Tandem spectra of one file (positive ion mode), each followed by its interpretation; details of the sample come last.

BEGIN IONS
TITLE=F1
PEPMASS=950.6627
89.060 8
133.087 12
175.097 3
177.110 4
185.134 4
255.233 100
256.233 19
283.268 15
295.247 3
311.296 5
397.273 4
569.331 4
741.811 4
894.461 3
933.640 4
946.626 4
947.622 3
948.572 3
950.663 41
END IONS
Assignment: Tentatively CCCCCCCCCCCCCC(=O)OCCOCCOCCOCCOCCOCCOCCOCCOCCOCCOCCOCCOCCOCCOCCOCCO or a related isomer (C46H92O18, [M+NH4]+). This scan alone may not settle the call. Confidence 0.70. Eluted at 6.8 min.
Chance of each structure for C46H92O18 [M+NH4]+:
CCCCCCCCCCCCCC(=O)OCCOCCOCCOCCOCCOCCOCCOCCOCCOCCOCCOCCOCCOCCOCCOCCO, p=0.70
none of these, p=0.30
Assigned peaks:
950.663 precursor
397.273 C26H37O3+
311.296 C20H39O2+
255.233 C16H31O2+
89.060 C4H9O2+

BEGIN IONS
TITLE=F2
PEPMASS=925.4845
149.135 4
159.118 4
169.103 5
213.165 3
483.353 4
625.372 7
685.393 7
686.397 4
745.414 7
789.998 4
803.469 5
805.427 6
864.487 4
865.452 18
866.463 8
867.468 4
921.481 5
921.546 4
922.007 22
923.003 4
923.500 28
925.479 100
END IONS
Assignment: No formula scored well. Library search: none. Eluted at 7.0 min.

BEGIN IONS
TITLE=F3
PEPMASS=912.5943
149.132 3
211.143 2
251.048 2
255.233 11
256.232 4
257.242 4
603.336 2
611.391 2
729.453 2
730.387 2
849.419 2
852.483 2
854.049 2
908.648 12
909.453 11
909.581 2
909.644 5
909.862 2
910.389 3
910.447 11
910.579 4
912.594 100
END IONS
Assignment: Best ion formula, uncertain: C49H87NO12P+. This scan alone may not settle the call. Eluted at 6.8 min.

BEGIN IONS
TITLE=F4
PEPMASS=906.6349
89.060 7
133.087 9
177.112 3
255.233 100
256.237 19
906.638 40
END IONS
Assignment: Best ion formula, uncertain: C62H84NO4+. Another ion of the same compound would help confirm this. Eluted at 6.8 min.

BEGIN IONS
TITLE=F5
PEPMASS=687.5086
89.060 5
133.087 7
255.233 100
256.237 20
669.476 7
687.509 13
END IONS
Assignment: Likely formula C35H72O12 ([M+H]+, ion C35H73O12+). What was isolated is the M+2 isotope of that ion. Confidence 0.71. Eluted at 6.9 min.

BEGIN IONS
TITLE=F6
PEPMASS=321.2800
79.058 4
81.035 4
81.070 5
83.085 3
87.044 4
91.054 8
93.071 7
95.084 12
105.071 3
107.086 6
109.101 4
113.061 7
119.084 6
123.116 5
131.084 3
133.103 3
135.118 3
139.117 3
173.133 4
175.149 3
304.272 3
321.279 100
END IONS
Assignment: Ion formula C21H37O2+; adduct and structure open. This scan alone may not settle the call. Eluted at 6.8 min.

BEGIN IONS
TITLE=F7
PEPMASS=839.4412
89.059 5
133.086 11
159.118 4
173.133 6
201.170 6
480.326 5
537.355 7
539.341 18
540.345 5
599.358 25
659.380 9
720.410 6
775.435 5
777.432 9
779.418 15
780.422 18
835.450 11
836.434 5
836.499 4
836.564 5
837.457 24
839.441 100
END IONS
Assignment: Best ion formula, uncertain: C41H68NaO16+. This scan alone may not settle the call. Confidence 0.78. Eluted at 6.8 min.
Assigned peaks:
839.441 precursor
780.422 C39H65NaO14+•
720.410 C39H60O12+•
659.380 C30H59O15+
599.358 C33H52NaO8+
539.341 C26H51O11+
537.355 C32H50NaO5+
173.133 C13H17+
89.059 C4H9O2+

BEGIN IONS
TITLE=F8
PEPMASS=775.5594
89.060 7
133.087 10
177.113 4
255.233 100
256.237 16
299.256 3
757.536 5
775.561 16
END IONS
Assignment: Best ion formula, uncertain: C39H81O14+. What was isolated is the M+2 isotope of that ion. Confidence 0.67. Eluted at 6.9 min.

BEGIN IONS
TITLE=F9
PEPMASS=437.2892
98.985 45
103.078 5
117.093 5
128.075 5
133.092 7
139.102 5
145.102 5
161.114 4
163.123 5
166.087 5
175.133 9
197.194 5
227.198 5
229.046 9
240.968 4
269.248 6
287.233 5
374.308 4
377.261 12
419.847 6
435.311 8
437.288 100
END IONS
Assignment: Best ion formula, uncertain: C23H42NaO6+. This scan alone may not settle the call. Eluted at 7.3 min.

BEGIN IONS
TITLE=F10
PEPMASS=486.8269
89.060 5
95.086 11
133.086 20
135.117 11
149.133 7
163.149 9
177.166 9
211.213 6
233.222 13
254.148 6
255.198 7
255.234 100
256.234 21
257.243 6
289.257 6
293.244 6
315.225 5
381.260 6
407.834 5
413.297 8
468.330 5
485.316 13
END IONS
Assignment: By mass alone: 135.117 C10H15+, 95.086 C7H11+, 89.060 C4H9O2+. No formula scored well. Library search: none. Eluted at 6.8 min.

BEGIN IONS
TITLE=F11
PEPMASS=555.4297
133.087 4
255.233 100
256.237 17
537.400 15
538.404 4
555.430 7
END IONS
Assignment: Tentative formulas, best first: C30H59N4O3S+, score 0.10. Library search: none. Eluted at 6.9 min.

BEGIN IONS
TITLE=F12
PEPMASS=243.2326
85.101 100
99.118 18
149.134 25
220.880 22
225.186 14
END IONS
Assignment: Likely formula C15H30O2 ([M+H]+, ion C15H31O2+). Confidence 0.74. Eluted at 7.2 min.
Chance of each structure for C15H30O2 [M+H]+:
Methyl 2,4,8-trimethylundecanoate, CCCC(C)CCCC(C)CC(C)C(=O)OC, p=0.14
2,4,6,8-tetramethylnonyl acetate, CC(=O)OCC(C)CC(C)CC(C)CC(C)C, p=0.05
2,6,10-Trimethyldodecanoic acid, CCC(C)CCCC(C)CCCC(C)C(=O)O, p=0.04
none of these, p=0.77
Assigned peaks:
99.118 C7H15+
85.101 C6H13+

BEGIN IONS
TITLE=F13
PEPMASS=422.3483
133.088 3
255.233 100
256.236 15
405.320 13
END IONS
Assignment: Ion formula C22H48NO6+; adduct and structure open. Much of the strong signal is not assigned to this ion. Eluted at 7.0 min.

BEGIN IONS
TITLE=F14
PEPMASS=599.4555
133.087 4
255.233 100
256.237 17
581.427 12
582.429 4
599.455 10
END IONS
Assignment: Best ion formula, uncertain: C31H65O10+. What was isolated is the M+2 isotope of that ion. Confidence 0.53. Eluted at 6.9 min.

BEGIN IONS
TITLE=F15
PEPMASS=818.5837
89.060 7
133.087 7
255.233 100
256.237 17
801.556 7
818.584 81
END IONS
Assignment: Best ion formula, uncertain: C40H84NO15+. This scan alone may not settle the call. Eluted at 6.8 min.

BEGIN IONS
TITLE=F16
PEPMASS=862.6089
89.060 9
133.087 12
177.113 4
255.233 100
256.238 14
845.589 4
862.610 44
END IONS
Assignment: [M+NH4]+ of C42H84O16; probably CCCCCCCCCCCCCC(=O)OCCOCCOCCOCCOCCOCCOCCOCCOCCOCCOCCOCCOCCOCCO or a near isomer. Likely class: Fatty Acyls. Confidence 0.78. Eluted at 6.8 min.
Chance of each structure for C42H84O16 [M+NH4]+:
CCCCCCCCCCCCCC(=O)OCCOCCOCCOCCOCCOCCOCCOCCOCCOCCOCCOCCOCCOCCO, p=0.78
none of these, p=0.22
Assigned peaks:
862.610 precursor
255.233 C16H31O2+
89.060 C4H9O2+

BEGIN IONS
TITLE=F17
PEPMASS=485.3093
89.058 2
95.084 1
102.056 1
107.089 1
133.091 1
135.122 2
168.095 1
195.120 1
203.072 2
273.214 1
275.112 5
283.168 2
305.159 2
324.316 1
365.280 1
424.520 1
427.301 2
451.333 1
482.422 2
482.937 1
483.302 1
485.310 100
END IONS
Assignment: Best ion formula, uncertain: C24H46NaO8+. This scan alone may not settle the call. Eluted at 6.9 min.

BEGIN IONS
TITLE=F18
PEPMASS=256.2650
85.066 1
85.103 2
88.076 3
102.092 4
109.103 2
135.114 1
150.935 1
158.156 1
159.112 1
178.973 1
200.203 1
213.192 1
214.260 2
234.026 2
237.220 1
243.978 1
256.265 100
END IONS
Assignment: By mass alone: 102.092 C5H12NO+, 88.076 C4H10NO+. No formula scored well. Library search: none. Eluted at 7.0 min.

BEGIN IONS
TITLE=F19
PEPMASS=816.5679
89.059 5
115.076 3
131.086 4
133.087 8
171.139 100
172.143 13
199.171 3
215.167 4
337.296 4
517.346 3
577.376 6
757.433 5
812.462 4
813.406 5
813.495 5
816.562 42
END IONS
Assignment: Ion formula C40H82NO15+; adduct and structure open. This scan alone may not settle the call. Eluted at 7.0 min.

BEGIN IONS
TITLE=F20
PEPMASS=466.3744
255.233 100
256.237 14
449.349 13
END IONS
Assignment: Best ion formula, uncertain: C24H52NO7+. This scan alone may not settle the call. Eluted at 7.0 min.

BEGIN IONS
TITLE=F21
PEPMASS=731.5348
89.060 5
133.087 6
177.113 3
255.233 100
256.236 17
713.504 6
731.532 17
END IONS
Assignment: Best ion formula, uncertain: C37H77O13+. What was isolated is the M+2 isotope of that ion. Confidence 0.72. Eluted at 6.9 min.

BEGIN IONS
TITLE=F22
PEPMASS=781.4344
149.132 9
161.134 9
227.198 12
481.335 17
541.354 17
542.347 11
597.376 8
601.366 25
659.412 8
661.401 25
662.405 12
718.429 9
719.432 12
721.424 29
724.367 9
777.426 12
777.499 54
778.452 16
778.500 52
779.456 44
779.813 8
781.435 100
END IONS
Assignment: Best ion formula, uncertain: C39H66NaO14+. This scan alone may not settle the call. Much of the strong signal is not assigned to this ion. Eluted at 7.0 min.

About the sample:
Source: Homo sapiens
Acquired on: maXis
Study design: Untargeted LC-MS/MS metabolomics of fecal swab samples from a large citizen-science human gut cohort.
Clinical group: healthy
Material: feces
Extract: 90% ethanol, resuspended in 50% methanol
Project: AmericanGut3K dataset
Accession: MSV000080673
